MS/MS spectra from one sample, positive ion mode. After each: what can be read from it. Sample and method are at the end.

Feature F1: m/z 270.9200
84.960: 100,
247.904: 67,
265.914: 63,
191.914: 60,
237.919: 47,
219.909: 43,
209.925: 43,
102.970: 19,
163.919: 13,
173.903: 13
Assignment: Reads as inorganic or metal-containing ion. Eluted at 0.3 min.

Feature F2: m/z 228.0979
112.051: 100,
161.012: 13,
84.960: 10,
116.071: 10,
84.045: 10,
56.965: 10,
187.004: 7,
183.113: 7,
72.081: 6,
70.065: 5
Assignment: Ion C9H14N3O4+, likely [M+H]+ of C9H13N3O4; structure open. Eluted at 0.4 min.
Possible structures for C9H13N3O4 [M+H]+ (probability): Deoxycytidine, N=c1ccn(C2CC(O)C(CO)O2)c(O)n1: 0.35; something else: 0.65
Peak formulas, by exact mass: 116.071 C5H10NO2+ (loss of C4H4N2O2); 112.051 C4H6N3O+ (loss of C5H8O3); 84.045 C4H6NO+ (loss of C5H8N2O3); 72.081 C4H10N+ (loss of C5H4N2O4); 70.065 C4H8N+ (loss of C5H6N2O4)

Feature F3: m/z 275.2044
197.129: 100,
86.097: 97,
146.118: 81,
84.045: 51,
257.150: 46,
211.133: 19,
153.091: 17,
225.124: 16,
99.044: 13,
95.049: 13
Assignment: Tentative composition C14H28NO4+. The selected precursor is its M+1 isotope peak. Eluted at 1.7 min.

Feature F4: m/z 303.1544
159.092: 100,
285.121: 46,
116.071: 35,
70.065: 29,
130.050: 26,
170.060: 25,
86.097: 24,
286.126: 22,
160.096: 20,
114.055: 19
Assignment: Ion C13H23N2O6+, likely [M+H]+ of C13H22N2O6; structure open. Likely class: Carboxylic acids and derivatives. A better scan would help confirm this. Eluted at 1.9 min.
Possible structures for C13H22N2O6 [M+H]+ (probability): CC(=O)NC(CCC(=O)NC(CC(C)C)C(=O)O)C(=O)O (in silico): 0.15; something else: 0.85
Peak formulas, by exact mass: 285.121 C13H19NO6+•; 170.060 C11H8NO+ (loss of C2H15NO5); 159.092 C10H11N2+ (loss of C3H12O6); 130.050 C5H8NO3+ (loss of C8H15NO3); 116.071 C5H10NO2+ (loss of C8H13NO4); 114.055 C5H8NO2+ (loss of C8H15NO4); 86.097 C5H12N+; 70.065 C4H8N+

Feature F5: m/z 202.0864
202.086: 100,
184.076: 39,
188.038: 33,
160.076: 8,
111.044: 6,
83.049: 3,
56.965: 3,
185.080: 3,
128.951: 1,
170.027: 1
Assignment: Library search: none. No confident formula. Mass differences fit H2O to 184.076, C2H2O to 160.076. Eluted at 1.9 min.

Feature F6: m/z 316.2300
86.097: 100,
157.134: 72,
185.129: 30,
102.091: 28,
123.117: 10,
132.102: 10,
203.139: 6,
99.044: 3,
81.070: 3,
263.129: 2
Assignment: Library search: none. No confident formula. By mass alone: 123.117 C9H15+, 86.097 C5H12N+. Eluted at 2.0 min.

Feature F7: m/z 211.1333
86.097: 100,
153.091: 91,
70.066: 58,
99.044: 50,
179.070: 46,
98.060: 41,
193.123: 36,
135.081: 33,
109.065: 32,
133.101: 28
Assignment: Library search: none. No confident formula. Mass differences fit H2O to 193.123. By mass alone: 135.081 C9H11O+, 133.101 C10H13+, 109.065 C7H9O+, 86.097 C5H12N+. Eluted at 2.0 min.

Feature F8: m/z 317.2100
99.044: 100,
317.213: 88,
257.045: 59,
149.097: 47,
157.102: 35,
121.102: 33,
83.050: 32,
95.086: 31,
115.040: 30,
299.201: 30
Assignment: Ion C20H29O3+, likely [M+H]+ of C20H28O3; structure open. Eluted at 2.7 min.
Possible structures for C20H28O3 [M+H]+ (probability): 12-hydroxy-kaura-9(11),16-dien-18-oic acid, C=C1CC23CCC4C(C)(C(=O)O)CCCC4(C)C2=CC(O)C1C3: 0.08; something else: 0.92
Peak formulas, by exact mass: 317.213 C20H29O3+ precursor; 299.201 C20H27O2+ (loss of H2O); 157.102 C12H13+ (loss of C8H16O3); 149.097 C10H13O+ (loss of C10H16O2); 121.102 C9H13+ (loss of C11H16O3); 115.040 C5H7O3+; 99.044 C5H7O2+; 95.086 C7H11+; 83.050 C5H7O+

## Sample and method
Source given for the study: environmental samples
Mass spectrometer: Q Exactive
Preparation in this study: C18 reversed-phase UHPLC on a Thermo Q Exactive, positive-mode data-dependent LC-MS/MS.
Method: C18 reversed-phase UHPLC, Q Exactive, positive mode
Title: EMP 500 Metabolomics
Tags: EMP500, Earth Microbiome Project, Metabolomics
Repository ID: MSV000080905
